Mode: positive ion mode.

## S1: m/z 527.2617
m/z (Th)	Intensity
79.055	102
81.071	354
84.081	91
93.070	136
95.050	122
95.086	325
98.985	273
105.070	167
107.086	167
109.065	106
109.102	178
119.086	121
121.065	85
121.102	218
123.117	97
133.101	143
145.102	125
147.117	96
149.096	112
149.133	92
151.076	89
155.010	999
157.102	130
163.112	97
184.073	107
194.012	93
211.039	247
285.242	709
Main product ions: 285.242 C17H33O3+, 155.010 C3H8O5P+, 95.086 C7H11+, 81.071 C6H9+. Likely the lipid LPI 14:0 (C23H45O12P, [M+H-H2O]+). Retention 9.5 min.

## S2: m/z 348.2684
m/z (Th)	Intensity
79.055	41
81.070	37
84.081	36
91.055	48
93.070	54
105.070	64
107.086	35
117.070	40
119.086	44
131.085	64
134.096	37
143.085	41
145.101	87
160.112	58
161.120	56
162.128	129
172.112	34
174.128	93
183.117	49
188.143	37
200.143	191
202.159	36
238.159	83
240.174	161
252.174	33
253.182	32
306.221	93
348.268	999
Fragments: 200.143 C14H18N+, 162.128 C11H16N+. Ion formula probably C25H34N+. Retention 9.4 min.

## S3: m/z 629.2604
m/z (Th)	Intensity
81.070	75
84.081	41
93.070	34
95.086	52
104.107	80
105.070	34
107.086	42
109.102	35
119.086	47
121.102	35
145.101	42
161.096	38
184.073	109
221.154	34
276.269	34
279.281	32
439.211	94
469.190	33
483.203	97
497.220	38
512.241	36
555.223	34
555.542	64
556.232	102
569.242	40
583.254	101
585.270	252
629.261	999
Precursor loses C2H4O2 to 569.242, C5H8O4 to 497.220, C6H10O4 to 483.203. Fragments with one fitting formula: 119.086 C9H11+, 109.102 C8H13+, 107.086 C8H11+, 105.070 C8H9+, 104.107 C5H14NO+, 95.086 C7H11+, 84.081 C5H10N+, 81.070 C6H9+. Retention 9.5 min.

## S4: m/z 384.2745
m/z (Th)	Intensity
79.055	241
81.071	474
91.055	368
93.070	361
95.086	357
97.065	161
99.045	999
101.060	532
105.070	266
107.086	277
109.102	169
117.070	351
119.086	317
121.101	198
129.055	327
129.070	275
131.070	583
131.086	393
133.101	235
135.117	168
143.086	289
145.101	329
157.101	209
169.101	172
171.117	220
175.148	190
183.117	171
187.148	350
Peaks explained: 131.070 C6H11O3+, 101.060 C5H9O2+, 99.045 C5H7O2+, 81.071 C6H9+. Likely the lipid FA 20:4;O3 methyl ester (C21H34O5, [M+NH4]+). Retention 9.3 min.

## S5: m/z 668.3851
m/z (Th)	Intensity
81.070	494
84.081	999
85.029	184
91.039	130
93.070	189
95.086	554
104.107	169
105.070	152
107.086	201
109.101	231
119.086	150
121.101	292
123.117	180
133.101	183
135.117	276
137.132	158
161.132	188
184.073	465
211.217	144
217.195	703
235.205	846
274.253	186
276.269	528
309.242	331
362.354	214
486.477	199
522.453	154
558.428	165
Fragments with one fitting formula: 135.117 C10H15+, 109.101 C8H13+, 107.086 C8H11+, 95.086 C7H11+, 93.070 C7H9+, 85.029 C4H5O2+, 84.081 C5H10N+, 81.070 C6H9+. Retention 9.5 min.

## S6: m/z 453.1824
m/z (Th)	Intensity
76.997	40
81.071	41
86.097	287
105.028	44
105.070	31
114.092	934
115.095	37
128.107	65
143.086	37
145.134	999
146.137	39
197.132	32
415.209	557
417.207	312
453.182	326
Precursor loses HCl to 417.207. Fragments with one fitting formula: 145.134 C7H17N2O+, 128.107 C7H14NO+, 114.092 C6H12NO+, 86.097 C5H12N+. Retention 9.1 min.

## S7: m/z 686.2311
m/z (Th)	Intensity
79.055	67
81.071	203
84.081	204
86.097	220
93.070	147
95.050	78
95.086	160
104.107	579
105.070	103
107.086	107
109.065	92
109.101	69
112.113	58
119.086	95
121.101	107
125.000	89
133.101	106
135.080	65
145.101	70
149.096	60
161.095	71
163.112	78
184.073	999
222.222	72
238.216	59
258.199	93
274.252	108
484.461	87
Fragments with one fitting formula: 107.086 C8H11+, 105.070 C8H9+, 104.107 C5H14NO+, 95.086 C7H11+, 93.070 C7H9+, 86.097 C5H12N+, 84.081 C5H10N+, 81.071 C6H9+. Retention 9.2 min.

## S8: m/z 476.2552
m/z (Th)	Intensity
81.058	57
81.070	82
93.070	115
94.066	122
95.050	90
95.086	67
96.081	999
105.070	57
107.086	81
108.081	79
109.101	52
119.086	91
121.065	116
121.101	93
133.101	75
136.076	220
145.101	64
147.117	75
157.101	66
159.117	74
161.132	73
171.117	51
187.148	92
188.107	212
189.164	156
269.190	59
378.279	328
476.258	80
Precursor loses H3PO4 to 378.279. Fragments with one fitting formula: 136.076 C8H10NO+, 121.065 C8H9O+, 119.086 C9H11+, 96.081 C6H10N+, 95.050 C6H7O+, 94.066 C6H8N+, 93.070 C7H9+, 81.070 C6H9+. Retention 9.5 min.

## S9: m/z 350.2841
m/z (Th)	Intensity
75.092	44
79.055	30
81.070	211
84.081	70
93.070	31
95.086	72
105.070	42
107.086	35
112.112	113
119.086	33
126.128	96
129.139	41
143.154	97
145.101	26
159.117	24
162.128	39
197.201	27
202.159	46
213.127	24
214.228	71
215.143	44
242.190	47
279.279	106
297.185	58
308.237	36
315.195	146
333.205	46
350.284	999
Ion formula probably C25H36N+. Retention 9.5 min.
Chance of each structure for C25H35N [M+H]+: 0.31 CC1=C2CC34CCC(C)C2(CC1)C3(C)CC#CCC1CCCC12CN2C4 | 0.05 CC1CCC2(C)C(=CCC3C2CCC2(C)C(c4cccnc4)CCC32)C1 | 0.64 other

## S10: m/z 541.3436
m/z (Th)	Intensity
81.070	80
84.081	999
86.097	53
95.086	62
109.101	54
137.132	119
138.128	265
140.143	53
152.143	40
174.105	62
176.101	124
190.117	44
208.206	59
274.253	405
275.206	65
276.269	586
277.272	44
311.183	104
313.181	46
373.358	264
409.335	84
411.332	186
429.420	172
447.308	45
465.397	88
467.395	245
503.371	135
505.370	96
Fragments with one fitting formula: 138.128 C9H16N+, 137.132 C10H17+, 109.101 C8H13+, 95.086 C7H11+, 86.097 C5H12N+, 84.081 C5H10N+, 81.070 C6H9+. Retention 9.3 min.

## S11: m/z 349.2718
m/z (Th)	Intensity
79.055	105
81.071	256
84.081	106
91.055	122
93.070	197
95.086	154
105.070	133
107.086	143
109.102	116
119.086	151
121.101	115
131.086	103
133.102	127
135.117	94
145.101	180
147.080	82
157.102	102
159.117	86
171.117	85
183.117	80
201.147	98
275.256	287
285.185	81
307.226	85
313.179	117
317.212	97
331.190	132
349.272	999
Precursor loses C3H6 to 307.226. Fragments with one fitting formula: 119.086 C9H11+, 109.102 C8H13+, 107.086 C8H11+, 105.070 C8H9+, 95.086 C7H11+, 93.070 C7H9+, 91.055 C7H7+, 81.071 C6H9+. Retention 9.4 min.

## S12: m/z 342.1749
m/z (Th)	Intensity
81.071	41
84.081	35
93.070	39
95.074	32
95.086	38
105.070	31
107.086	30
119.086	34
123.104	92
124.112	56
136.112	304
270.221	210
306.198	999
Precursor loses HCl to 306.198. Fragments with one fitting formula: 136.112 C9H14N+, 124.112 C8H14N+. Retention 9.5 min.

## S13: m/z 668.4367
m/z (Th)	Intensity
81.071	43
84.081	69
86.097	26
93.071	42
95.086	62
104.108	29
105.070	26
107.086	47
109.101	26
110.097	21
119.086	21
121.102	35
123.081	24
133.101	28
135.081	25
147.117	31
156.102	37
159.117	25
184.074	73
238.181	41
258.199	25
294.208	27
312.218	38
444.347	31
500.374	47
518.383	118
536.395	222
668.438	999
Precursor loses C5H8O4 to 536.395. Fragments with one fitting formula: 156.102 C8H14NO2+, 147.117 C11H15+, 109.101 C8H13+, 107.086 C8H11+, 104.108 C5H14NO+, 95.086 C7H11+, 93.071 C7H9+, 84.081 C5H10N+. Retention 9.1 min.

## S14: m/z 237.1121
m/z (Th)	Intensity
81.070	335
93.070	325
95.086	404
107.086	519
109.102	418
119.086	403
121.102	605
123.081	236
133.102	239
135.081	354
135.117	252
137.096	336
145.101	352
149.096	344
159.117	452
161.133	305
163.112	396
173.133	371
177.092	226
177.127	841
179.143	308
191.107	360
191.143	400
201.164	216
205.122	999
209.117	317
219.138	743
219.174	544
Precursor loses CO to 209.117, CH2O2 to 191.107, C2H4O2 to 177.092, C2H2O3 to 163.112. Fragments with one fitting formula: 163.112 C11H15O+, 159.117 C12H15+, 149.096 C10H13O+, 135.081 C9H11O+, 119.086 C9H11+, 109.102 C8H13+, 107.086 C8H11+, 95.086 C7H11+. Retention 9.2 min.

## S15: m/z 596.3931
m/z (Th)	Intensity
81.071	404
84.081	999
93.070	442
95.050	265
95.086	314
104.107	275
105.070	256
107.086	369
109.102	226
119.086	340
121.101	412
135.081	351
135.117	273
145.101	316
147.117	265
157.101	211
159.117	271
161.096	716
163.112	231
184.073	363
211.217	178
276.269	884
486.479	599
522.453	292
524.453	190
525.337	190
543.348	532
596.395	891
Fragments with one fitting formula: 161.096 C11H13O+, 135.081 C9H11O+, 119.086 C9H11+, 107.086 C8H11+, 95.086 C7H11+, 93.070 C7H9+, 84.081 C5H10N+, 81.071 C6H9+. Candidate ion formulas, none certain: C29H59NO9P+, score 0.14; C36H54NO6+, score 0.09. Retention 9.2 min.

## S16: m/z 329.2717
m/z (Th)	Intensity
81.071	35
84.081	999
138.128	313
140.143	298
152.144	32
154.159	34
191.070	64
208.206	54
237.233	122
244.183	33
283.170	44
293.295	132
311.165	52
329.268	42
Precursor loses HCl to 293.295. Fragments with one fitting formula: 140.143 C9H18N+, 138.128 C9H16N+, 84.081 C5H10N+. Retention 9.1 min.

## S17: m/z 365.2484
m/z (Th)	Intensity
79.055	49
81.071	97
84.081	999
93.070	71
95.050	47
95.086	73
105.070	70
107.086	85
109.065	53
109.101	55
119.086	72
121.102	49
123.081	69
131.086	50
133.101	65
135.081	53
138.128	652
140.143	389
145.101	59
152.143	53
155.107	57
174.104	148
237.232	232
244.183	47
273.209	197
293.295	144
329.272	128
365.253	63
Fragments with one fitting formula: 140.143 C9H18N+, 138.128 C9H16N+, 119.086 C9H11+, 107.086 C8H11+, 95.086 C7H11+, 93.070 C7H9+, 84.081 C5H10N+, 81.071 C6H9+. Retention 9.3 min.

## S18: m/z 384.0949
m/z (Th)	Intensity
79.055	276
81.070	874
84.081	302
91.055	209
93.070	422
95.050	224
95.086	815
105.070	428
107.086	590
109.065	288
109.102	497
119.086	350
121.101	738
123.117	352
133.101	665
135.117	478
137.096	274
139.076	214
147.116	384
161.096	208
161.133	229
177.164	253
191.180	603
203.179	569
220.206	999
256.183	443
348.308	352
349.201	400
Fragments with one fitting formula: 135.117 C10H15+, 123.117 C9H15+, 109.102 C8H13+, 107.086 C8H11+, 105.070 C8H9+, 95.086 C7H11+, 93.070 C7H9+, 81.070 C6H9+. Retention 9.1 min.

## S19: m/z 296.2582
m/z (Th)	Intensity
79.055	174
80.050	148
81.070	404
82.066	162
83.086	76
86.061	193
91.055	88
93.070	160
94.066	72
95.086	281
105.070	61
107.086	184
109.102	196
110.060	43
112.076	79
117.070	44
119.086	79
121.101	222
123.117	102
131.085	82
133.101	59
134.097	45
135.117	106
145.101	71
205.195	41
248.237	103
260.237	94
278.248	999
Precursor loses H2O to 278.248. Peaks explained: 278.248 C18H32NO+, 81.070 C6H9+. Tentatively the lipid SPB 18:3;O2 (C18H33NO2, [M+H]+). Retention 9.5 min.

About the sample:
Source given for the study: environmental samples
Instrument: Q Exactive
Preparation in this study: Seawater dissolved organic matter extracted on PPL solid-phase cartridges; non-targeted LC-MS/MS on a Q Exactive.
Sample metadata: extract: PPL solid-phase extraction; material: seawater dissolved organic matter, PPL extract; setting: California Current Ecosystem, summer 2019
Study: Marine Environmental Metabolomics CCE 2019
